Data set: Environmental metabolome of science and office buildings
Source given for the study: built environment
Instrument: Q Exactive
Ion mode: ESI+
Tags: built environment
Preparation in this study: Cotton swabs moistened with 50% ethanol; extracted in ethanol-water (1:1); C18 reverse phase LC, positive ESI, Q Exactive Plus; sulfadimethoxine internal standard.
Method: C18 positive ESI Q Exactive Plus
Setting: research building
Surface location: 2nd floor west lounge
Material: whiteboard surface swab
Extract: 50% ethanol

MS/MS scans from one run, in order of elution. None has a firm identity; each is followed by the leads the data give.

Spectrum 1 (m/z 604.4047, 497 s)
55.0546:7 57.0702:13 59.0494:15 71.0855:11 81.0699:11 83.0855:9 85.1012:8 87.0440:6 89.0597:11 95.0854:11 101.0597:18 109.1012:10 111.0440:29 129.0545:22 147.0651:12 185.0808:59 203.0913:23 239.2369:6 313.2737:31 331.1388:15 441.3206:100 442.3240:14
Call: Best ion formula, uncertain: C31H58NO10+.

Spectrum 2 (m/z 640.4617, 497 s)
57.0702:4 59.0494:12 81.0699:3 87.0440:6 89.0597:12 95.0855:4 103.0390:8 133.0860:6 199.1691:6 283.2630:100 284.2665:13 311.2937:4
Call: Tentatively CCCCCCCCCCCCCCCC(=O)OCCOCCOCCOCCOCCOCCOCCOCC(=O)O or a related isomer (C32H62O11, [M+NH4]+). (p = 0.64).
Ranked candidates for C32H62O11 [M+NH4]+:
CCCCCCCCCCCCCCCC(=O)OCCOCCOCCOCCOCCOCCOCCOCC(=O)O 0.64
something else 0.36

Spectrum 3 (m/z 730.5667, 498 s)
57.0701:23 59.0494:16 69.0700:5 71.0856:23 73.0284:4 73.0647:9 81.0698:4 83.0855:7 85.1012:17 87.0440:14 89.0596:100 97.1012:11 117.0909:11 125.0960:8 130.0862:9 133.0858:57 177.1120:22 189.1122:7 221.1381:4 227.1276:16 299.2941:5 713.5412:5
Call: Best ion formula, uncertain: C37H80NO12+. (p = 0.58).
Ranked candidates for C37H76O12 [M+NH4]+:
CCCCCCCCCCCCCCCOCCOCCOCCOCCOCCOCCOCCOCCOCCOCCOCCO 0.50
something else 0.50

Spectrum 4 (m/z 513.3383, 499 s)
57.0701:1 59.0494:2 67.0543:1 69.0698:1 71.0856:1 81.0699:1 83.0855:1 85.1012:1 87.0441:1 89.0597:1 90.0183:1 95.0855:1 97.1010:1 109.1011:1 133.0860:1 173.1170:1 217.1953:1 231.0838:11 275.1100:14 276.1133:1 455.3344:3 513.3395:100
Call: Ion C26H50NaO8+, likely [M+Na]+ of C26H50O8; structure open. A better scan would help confirm this. (p = 0.86).
Ranked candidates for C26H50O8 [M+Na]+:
CCCCCCCCCCCCCCCC(=O)OCCOCCOCCOCCOCC(=O)O 0.42
something else 0.58

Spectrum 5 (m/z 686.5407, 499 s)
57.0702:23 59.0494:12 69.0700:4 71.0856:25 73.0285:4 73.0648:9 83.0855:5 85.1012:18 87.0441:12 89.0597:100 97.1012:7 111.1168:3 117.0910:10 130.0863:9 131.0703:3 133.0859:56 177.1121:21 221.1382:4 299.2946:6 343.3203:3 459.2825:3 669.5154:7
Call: Tentatively CCCCCCCCCCCCCCCOCCOCCOCCOCCOCCOCCOCCOCCOCCOCCO or a related isomer (C35H72O11, [M+NH4]+). Class: Organooxygen compounds. (p = 0.52).
Ranked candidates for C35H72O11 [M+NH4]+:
CCCCCCCCCCCCCCCOCCOCCOCCOCCOCCOCCOCCOCCOCCOCCO 0.40
something else 0.60

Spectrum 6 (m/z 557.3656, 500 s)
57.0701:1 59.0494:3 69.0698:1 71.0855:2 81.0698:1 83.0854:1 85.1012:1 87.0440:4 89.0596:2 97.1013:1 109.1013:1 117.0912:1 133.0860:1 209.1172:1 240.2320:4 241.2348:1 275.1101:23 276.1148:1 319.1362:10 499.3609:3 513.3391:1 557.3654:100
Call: [M+Na]+ of C28H54O9; probably CCCCCCCCCCCCCCCC(=O)OCCOCCOCCOCCOCCOCC(=O)O or a near isomer. (p = 0.71).
Ranked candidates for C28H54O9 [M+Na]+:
CCCCCCCCCCCCCCCC(=O)OCCOCCOCCOCCOCCOCC(=O)O 0.71
something else 0.29

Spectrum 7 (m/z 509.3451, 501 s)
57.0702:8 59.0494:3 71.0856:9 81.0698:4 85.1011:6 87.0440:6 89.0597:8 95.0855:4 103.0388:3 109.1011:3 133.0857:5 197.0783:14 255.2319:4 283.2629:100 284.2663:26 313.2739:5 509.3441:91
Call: Ion C27H50NaO7+, likely [M+Na]+ of C27H50O7; structure open. (p = 0.87)

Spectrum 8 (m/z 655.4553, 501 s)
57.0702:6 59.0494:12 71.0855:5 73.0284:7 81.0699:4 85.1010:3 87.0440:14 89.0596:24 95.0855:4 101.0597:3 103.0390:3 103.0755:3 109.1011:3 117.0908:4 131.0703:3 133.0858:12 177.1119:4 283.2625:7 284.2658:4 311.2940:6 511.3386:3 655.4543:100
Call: Low-mass fragments fit 89.0596 C4H9O2+, 87.0440 C4H7O2+, 59.0494 C3H7O+. Possible markers: 89.0596 (polyethylene glycol unit). No confident formula. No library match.

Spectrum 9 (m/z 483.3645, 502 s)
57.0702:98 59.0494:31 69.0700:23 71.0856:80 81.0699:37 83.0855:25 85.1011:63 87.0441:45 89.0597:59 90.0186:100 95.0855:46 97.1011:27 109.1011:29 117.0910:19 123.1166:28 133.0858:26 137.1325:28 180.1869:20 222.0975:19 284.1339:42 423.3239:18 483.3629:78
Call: Low-mass fragments fit 85.1011 C6H13+, 71.0856 C5H11+, 57.0702 C4H9+. No confident formula. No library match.

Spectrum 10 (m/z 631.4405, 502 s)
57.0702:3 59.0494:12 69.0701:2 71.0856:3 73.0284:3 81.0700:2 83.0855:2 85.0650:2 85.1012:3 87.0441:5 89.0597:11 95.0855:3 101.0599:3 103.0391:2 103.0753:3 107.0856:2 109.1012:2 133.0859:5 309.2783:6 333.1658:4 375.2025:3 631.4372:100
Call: Best ion formula, uncertain: C32H64NaO10+. Another ion of the same compound would help confirm this. (p = 0.50)

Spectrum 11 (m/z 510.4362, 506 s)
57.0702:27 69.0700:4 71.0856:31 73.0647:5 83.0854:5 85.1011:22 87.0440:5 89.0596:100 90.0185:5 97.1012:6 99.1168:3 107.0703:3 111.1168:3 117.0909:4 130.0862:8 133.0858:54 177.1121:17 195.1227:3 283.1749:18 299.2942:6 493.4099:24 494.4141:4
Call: Losses from the precursor: NH3 to 493.4099. Tentatively CCCCCCCCCCCCCCCOCCOCCOCCOCCOCCOCCO or a related isomer (C27H56O7, [M+NH4]+). Class: Organooxygen compounds. (p = 0.55).
Ranked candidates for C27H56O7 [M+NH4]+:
CCCCCCCCCCCCCCCOCCOCCOCCOCCOCCOCCO 0.55
something else 0.45

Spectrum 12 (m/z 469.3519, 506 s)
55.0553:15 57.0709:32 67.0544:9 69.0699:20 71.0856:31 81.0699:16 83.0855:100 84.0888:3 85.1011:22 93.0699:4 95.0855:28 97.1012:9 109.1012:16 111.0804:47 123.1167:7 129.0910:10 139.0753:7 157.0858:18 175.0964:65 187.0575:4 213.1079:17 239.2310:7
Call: Best ion formula, uncertain: C27H49O6+. (p = 0.88)

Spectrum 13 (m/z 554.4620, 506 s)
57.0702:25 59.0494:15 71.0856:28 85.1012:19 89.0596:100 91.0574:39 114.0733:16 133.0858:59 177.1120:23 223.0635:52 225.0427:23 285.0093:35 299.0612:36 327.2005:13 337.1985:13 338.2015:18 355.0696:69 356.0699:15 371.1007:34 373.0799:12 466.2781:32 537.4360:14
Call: Losses from the precursor: NH3 to 537.4360. Ion C29H64NO8+, likely [M+NH4]+ of C29H60O8; structure open.

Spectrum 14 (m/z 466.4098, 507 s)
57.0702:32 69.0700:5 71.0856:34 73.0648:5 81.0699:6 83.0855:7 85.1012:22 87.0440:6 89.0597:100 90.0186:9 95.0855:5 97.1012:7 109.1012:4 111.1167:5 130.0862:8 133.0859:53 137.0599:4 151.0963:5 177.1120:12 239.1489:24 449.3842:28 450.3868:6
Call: Losses from the precursor: NH3 to 449.3842. Tentatively CCCCCCCCCCCCCCCOCCOCCOCCOCCOCCO or a related isomer (C25H52O6, [M+NH4]+). Class: Organooxygen compounds. (p = 0.53).
Ranked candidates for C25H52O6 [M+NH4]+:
CCCCCCCCCCCCCCCOCCOCCOCCOCCOCCO 0.53
something else 0.47

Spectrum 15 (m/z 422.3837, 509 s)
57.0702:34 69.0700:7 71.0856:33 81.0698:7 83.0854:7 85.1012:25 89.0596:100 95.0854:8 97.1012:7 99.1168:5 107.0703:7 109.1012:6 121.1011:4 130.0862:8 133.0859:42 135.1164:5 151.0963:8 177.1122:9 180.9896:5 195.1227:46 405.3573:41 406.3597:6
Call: Losses from the precursor: NH3 to 405.3573. Tentatively 2-[2-[2-(2-pentadecoxyethoxy)ethoxy]ethoxy]ethanol, CCCCCCCCCCCCCCCOCCOCCOCCOCCO or a related isomer (C23H48O5, [M+NH4]+). Class: Organooxygen compounds. (p = 0.69).
Ranked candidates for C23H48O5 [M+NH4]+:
2-[2-[2-(2-pentadecoxyethoxy)ethoxy]ethoxy]ethanol, CCCCCCCCCCCCCCCOCCOCCOCCOCCO 0.69
something else 0.31

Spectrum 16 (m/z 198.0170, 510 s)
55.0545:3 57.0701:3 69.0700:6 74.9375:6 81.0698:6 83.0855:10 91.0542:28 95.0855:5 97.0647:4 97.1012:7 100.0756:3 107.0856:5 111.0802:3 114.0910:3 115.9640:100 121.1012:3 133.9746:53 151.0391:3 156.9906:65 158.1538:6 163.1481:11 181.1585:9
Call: No confident formula. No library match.

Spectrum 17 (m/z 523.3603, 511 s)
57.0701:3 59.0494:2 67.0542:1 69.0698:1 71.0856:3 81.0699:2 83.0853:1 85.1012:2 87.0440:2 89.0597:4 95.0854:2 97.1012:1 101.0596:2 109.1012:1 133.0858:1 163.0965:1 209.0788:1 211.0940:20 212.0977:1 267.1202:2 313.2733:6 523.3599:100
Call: Best ion formula, uncertain: C28H52NaO7+.

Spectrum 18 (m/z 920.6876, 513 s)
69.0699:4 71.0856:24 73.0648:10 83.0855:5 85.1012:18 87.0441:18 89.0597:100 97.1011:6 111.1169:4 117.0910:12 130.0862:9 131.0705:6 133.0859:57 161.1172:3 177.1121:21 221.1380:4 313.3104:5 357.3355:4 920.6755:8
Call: Tentatively CCCCCCCCCCCCCCCCOCCOCCOCCOCCOCCOCCOCCOCCOCCOCCOCCOCCOCCOCCOCCO or a related isomer (C46H94O16, [M+NH4]+). Class: Organooxygen compounds. (p = 0.51).
Ranked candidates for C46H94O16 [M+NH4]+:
CCCCCCCCCCCCCCCCOCCOCCOCCOCCOCCOCCOCCOCCOCCOCCOCCOCCOCCOCCOCCO 0.37
something else 0.63

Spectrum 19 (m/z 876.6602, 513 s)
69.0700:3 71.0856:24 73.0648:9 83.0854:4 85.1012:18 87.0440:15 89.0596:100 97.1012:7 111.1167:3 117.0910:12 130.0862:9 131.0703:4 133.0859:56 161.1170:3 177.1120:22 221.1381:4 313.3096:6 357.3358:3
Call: Tentatively CCCCCCCCCCCCCCCCOCCOCCOCCOCCOCCOCCOCCOCCOCCOCCOCCOCCOCCOCCO or a related isomer (C44H90O15, [M+NH4]+). Class: Organooxygen compounds. (p = 0.52).
Ranked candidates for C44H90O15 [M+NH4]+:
CCCCCCCCCCCCCCCCOCCOCCOCCOCCOCCOCCOCCOCCOCCOCCOCCOCCOCCOCCO 0.43
something else 0.57

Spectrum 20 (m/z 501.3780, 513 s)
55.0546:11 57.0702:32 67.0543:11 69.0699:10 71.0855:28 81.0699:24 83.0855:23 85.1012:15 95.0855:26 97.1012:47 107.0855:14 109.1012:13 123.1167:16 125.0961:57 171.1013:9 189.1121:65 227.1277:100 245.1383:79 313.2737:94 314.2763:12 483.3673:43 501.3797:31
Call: Losses from the precursor: H2O to 483.3673. Best ion formula, uncertain: C28H53O7+.

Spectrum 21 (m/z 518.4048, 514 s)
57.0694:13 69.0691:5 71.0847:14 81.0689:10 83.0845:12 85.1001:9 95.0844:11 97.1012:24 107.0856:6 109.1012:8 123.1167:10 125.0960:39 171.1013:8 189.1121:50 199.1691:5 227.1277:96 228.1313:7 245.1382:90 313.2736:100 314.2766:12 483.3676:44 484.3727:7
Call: Losses from the precursor: H2O + NH3 to 483.3676. Best ion formula, uncertain: C28H56NO7+.

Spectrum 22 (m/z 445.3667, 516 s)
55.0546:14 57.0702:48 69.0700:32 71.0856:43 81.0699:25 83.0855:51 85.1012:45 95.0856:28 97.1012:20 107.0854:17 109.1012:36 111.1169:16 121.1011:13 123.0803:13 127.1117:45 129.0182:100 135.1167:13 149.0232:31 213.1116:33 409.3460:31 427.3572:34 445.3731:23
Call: Losses from the precursor: H2O to 427.3572, 2 H2O to 409.3460. Ion C29H49O3+, likely [M+H]+ of C29H48O3; structure open. Class: Steroids and steroid derivatives. (p = 0.93)
